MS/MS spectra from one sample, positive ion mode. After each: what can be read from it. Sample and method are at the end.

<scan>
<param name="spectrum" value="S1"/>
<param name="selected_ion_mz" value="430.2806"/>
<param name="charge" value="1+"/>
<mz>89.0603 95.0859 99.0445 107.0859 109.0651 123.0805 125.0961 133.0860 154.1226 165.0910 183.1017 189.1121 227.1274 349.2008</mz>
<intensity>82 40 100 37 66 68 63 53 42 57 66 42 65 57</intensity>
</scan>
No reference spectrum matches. Tentative formulas, best first: C22H40NO7+, score 0.77. If C22H40NO7+: fragment formulas: 227.1274 C12H19O4+, 183.1017 C10H15O3+, 123.0805 C8H11O+, 109.0651 C7H9O+, 99.0445 C5H7O2+, 89.0603 C4H9O2+. Eluted at 201 s.

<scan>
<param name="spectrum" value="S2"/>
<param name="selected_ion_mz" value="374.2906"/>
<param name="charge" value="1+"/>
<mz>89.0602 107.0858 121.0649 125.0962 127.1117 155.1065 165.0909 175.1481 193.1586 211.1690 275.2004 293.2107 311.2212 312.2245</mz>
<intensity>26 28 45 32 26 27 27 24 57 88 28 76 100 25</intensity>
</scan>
Best ion formula, uncertain: C20H40NO5+. This spectrum alone may not be enough to confirm it. Eluted at 205 s.

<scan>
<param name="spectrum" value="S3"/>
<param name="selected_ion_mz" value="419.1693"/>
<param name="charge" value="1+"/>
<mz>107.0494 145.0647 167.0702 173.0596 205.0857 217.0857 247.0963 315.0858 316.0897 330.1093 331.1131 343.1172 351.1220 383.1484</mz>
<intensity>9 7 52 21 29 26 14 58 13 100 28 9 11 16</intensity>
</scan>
[M+H]+ of C22H26O8; probably syringaresinol, COc1cc(C2OCC3C(c4cc(OC)c(O)c(OC)c4)OCC23)cc(OC)c1O or a near isomer. Eluted at 198 s.
Structure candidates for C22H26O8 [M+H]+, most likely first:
syringaresinol, COc1cc(C2OCC3C(c4cc(OC)c(O)c(OC)c4)OCC23)cc(OC)c1O: 0.33
other: 0.67

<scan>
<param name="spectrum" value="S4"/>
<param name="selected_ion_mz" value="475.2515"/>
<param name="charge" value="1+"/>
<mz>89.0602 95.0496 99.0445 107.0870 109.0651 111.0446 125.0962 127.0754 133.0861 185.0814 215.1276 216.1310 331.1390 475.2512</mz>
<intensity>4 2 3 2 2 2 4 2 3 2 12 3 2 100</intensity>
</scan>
Likely formula C21H40O10 ([M+Na]+, ion C21H40NaO10+). Another ion of the same compound would help confirm this. Eluted at 202 s.

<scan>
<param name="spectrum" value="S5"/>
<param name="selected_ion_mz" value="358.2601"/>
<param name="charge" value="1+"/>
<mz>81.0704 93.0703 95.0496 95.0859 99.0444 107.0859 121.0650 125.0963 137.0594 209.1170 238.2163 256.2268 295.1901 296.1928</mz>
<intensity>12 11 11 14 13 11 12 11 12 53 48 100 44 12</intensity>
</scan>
Best ion formula, uncertain: C19H36NO5+. This scan alone may not settle the call. Eluted at 206 s.

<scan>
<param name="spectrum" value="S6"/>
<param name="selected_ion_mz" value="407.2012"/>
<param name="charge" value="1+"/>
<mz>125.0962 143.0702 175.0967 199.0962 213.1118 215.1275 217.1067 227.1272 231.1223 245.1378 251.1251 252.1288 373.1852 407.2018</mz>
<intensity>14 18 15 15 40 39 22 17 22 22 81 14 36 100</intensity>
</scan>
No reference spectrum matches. Tentative formulas, best first: C17H31N2O9+, score 0.43. Small ions: 125.0962 C8H13O+. Eluted at 199 s.

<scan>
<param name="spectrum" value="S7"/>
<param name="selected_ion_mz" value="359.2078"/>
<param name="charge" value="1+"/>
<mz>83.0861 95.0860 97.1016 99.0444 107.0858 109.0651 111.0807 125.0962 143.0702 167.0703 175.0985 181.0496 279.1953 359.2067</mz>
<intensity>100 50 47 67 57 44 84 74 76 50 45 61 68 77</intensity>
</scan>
Best ion formula, uncertain: C18H31O7+. Another ion of the same compound would help confirm this. Eluted at 200 s.

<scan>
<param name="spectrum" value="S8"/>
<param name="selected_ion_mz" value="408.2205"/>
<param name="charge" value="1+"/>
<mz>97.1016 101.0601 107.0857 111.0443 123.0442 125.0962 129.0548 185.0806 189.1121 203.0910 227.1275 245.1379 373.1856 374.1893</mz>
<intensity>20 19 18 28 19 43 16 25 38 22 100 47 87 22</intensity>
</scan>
Best ion formula, uncertain: C18H34NO9+. Eluted at 205 s.

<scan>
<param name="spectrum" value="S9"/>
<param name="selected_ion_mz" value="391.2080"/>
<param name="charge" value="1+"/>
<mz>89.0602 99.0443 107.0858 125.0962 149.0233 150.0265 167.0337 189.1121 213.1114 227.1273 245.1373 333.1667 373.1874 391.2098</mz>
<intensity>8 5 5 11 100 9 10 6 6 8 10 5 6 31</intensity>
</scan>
Best ion formula, uncertain: C20H32NaO6+. This scan alone may not settle the call. Eluted at 201 s.

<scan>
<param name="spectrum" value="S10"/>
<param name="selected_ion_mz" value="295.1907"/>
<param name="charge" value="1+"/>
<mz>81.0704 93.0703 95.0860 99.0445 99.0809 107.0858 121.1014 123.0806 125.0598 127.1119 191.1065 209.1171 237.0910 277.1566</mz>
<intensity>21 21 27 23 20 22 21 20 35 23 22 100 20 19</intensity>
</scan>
Fragments: 209.1171 C12H17O3+, 125.0598 C7H9O2+. Likely formula C17H26O4 ([M+H]+, ion C17H27O4+). Eluted at 211 s.

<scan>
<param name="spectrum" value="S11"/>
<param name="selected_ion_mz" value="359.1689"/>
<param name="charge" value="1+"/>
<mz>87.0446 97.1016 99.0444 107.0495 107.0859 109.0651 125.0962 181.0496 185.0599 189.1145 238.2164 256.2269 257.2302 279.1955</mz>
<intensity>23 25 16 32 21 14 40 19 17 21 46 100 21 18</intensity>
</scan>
Best ion formula, uncertain: C17H27O8+. This scan alone may not settle the call. Eluted at 196 s.

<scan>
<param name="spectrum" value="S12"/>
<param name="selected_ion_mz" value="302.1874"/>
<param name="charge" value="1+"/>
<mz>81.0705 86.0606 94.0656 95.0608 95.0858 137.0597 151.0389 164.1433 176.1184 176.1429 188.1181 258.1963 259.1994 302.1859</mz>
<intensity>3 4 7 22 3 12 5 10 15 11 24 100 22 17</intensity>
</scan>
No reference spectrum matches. Tentative formulas, best first: C17H24N3O2+, score 0.42. Small ions: 164.1433 C11H18N+, 95.0608 C5H7N2+, 94.0656 C6H8N+. Eluted at 195 s.

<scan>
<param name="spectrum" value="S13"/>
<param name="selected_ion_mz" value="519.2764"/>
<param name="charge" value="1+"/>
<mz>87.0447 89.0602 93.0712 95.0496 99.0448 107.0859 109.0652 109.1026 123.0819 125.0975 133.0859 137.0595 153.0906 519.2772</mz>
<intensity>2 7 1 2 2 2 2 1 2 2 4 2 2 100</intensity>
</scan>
Likely formula C23H44O11 ([M+Na]+, ion C23H44NaO11+). Another ion of the same compound would help confirm this. Eluted at 205 s.

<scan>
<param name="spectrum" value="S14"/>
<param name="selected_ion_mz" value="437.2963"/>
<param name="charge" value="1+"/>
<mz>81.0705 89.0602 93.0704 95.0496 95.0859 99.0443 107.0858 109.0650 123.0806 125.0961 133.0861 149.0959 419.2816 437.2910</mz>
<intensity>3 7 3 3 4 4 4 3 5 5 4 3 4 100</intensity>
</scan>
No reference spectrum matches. No formula scored well. Small ions: 123.0806 C8H11O+, 109.0650 C7H9O+, 107.0858 C8H11+, 99.0443 C5H7O2+, 95.0859 C7H11+, 95.0496 C6H7O+, 93.0704 C7H9+, 89.0602 C4H9O2+. Commonly read as 89.0602 (polyethylene glycol unit), though other structures fit. Eluted at 214 s.

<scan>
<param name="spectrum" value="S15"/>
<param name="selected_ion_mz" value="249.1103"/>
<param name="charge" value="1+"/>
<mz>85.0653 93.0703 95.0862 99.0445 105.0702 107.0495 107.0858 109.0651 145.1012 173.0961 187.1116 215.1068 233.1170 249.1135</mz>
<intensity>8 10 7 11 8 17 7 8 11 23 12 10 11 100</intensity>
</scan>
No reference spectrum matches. No formula scored well. Small ions: 145.1012 C11H13+, 109.0651 C7H9O+, 107.0495 C7H7O+, 105.0702 C8H9+, 99.0445 C5H7O2+, 95.0862 C7H11+, 93.0703 C7H9+, 85.0653 C5H9O+. Eluted at 204 s.

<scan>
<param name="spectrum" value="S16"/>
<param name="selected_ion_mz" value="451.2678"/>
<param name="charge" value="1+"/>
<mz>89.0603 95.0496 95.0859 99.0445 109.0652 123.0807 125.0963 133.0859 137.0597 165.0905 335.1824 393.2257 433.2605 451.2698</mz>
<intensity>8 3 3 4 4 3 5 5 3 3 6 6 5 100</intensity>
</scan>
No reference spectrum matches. No formula scored well. Small ions: 125.0963 C8H13O+, 123.0807 C8H11O+, 109.0652 C7H9O+, 99.0445 C5H7O2+, 95.0859 C7H11+, 95.0496 C6H7O+, 89.0603 C4H9O2+. Commonly read as 89.0603 (polyethylene glycol unit), though other structures fit. Eluted at 209 s.

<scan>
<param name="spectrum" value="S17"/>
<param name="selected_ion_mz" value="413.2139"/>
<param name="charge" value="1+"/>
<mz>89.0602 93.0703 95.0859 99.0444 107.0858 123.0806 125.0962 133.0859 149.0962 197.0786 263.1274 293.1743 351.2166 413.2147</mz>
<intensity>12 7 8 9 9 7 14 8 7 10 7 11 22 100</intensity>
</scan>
Likely formula C19H34O8 ([M+Na]+, ion C19H34NaO8+). Another ion of the same compound would help confirm this. Eluted at 214 s.

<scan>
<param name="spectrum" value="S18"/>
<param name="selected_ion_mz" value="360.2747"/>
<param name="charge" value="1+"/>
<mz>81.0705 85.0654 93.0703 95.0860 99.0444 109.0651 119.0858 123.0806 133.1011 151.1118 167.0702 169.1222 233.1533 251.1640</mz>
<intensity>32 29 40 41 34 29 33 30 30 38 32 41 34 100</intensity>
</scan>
Best ion formula, uncertain: C19H38NO5+. This spectrum alone may not be enough to confirm it. Eluted at 212 s.

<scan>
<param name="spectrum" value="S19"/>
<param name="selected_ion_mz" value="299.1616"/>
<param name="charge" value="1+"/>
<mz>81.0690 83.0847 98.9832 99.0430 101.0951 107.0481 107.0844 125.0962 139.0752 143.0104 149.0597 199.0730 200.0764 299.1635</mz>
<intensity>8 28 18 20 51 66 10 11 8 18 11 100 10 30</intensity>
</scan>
[M+H]+ of C12H27O6P; best candidate, uncertain: Bis(2-butoxyethyl) hydrogen phosphate, CCCCOCCOP(=O)(O)OCCOCCCC. Likely class: Organic phosphoric acids and derivatives. This scan alone may not settle the call. Eluted at 196 s.
Structure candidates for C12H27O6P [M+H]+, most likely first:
Bis(2-butoxyethyl) hydrogen phosphate, CCCCOCCOP(=O)(O)OCCOCCCC: 0.57
other: 0.43

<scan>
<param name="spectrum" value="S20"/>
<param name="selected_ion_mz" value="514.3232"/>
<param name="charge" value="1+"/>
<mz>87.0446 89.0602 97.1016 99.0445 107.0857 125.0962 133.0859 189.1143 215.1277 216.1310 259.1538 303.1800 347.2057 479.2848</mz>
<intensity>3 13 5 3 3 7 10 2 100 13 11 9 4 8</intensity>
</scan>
Assigned ions: 215.1277 C11H19O4+, 89.0602 C4H9O2+. Likely formula C23H44O11 ([M+NH4]+, ion C23H48NO11+). Eluted at 204 s.

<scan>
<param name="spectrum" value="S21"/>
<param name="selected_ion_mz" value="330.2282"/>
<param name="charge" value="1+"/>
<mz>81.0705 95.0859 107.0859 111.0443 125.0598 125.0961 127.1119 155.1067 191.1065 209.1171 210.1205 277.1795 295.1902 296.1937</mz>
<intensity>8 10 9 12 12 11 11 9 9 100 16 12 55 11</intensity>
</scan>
Fragment formulas: 295.1902 C17H27O4+, 125.0598 C7H9O2+. Likely formula C17H28O5 ([M+NH4]+, ion C17H32NO5+). Much of the strong signal is not assigned to this ion. Eluted at 208 s.

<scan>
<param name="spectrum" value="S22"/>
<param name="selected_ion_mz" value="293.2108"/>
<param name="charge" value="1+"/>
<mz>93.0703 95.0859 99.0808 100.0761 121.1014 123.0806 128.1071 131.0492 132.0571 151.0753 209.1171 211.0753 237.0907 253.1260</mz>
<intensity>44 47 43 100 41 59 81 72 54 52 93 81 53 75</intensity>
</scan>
Fragments: 209.1171 C12H17O3+, 131.0492 C9H7O+. Likely formula C18H28O3 ([M+H]+, ion C18H29O3+). Eluted at 214 s.

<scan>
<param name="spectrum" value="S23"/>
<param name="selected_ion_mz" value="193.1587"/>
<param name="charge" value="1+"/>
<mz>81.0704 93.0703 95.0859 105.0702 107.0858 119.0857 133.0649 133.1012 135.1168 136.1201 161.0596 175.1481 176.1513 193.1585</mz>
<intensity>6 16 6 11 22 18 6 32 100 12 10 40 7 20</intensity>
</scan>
Likely formula C13H20O ([M+H]+, ion C13H21O+). Eluted at 211 s.
Structure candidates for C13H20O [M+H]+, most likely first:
Ionone, CC(=O)C=CC1C(C)=CCCC1(C)C: 0.05
1-(3-methyl-6-prop-1-en-2-ylcyclohex-2-en-1-yl)propan-2-one, C=C(C)C1CCC(C)=CC1CC(C)=O: 0.05
pseudoionone, CC(=O)C=CC=C(C)CCC=C(C)C: 0.04
other: 0.86

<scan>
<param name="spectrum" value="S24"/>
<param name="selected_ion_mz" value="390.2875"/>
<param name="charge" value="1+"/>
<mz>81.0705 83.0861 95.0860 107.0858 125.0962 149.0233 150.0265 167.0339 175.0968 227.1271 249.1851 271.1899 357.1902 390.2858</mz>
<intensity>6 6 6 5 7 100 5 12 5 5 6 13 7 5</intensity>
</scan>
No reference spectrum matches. No formula scored well. Small ions: 125.0962 C8H13O+, 107.0858 C8H11+, 95.0860 C7H11+, 83.0861 C6H11+, 81.0705 C6H9+. Eluted at 211 s.

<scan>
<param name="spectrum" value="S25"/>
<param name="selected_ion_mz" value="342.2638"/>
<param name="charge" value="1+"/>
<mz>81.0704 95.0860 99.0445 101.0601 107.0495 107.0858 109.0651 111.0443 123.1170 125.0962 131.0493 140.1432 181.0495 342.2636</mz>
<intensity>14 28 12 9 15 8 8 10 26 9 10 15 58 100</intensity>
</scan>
Fragment formulas: 140.1432 C9H18N+, 123.1170 C9H15+, 95.0860 C7H11+. Best ion formula, uncertain: C19H36NO4+. Eluted at 198 s.

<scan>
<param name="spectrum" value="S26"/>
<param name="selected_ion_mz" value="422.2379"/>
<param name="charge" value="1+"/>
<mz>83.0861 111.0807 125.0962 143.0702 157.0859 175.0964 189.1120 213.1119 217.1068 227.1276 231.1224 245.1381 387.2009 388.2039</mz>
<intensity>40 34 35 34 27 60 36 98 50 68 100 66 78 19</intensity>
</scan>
Peaks explained: 387.2009 C19H31O8+, 231.1224 C11H19O5+, 213.1119 C11H17O4+. Best ion formula, uncertain: C19H36NO9+. Eluted at 212 s.

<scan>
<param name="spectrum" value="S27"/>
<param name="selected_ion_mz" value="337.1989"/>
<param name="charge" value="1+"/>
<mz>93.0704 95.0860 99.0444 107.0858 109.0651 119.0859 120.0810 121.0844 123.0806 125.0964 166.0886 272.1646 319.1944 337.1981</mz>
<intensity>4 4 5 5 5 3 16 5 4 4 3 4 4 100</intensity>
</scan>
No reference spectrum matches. No formula scored well. Small ions: 125.0964 C8H13O+, 123.0806 C8H11O+, 120.0810 C8H10N+, 109.0651 C7H9O+, 107.0858 C8H11+, 99.0444 C5H7O2+, 95.0860 C7H11+, 93.0704 C7H9+. Commonly read as 120.0810 (phenylalanine immonium), though other structures fit. Eluted at 212 s.

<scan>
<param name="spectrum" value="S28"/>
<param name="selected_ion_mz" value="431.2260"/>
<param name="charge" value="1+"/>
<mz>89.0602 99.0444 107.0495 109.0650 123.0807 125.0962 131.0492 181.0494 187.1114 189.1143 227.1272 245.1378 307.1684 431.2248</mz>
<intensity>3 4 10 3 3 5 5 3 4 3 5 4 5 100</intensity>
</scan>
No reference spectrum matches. No formula scored well. Small ions: 123.0807 C8H11O+, 109.0650 C7H9O+, 107.0495 C7H7O+, 99.0444 C5H7O2+, 89.0602 C4H9O2+. Commonly read as 89.0602 (polyethylene glycol unit), though other structures fit. Eluted at 198 s.

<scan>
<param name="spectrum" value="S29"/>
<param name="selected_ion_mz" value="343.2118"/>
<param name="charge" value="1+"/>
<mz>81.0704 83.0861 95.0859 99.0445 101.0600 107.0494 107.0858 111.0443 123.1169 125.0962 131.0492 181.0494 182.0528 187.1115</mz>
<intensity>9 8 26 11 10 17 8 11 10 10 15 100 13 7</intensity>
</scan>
Best ion formula, uncertain: C18H31O6+. Another ion of the same compound would help confirm this. Eluted at 196 s.

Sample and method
Source given for the study: environmental samples
Acquired on: Q-Exactive
Preparation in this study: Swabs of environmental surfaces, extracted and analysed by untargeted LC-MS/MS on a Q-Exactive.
Material: environmental swab
Setting: human habitat
Data set: MS Human Habitat Group 2
Tags: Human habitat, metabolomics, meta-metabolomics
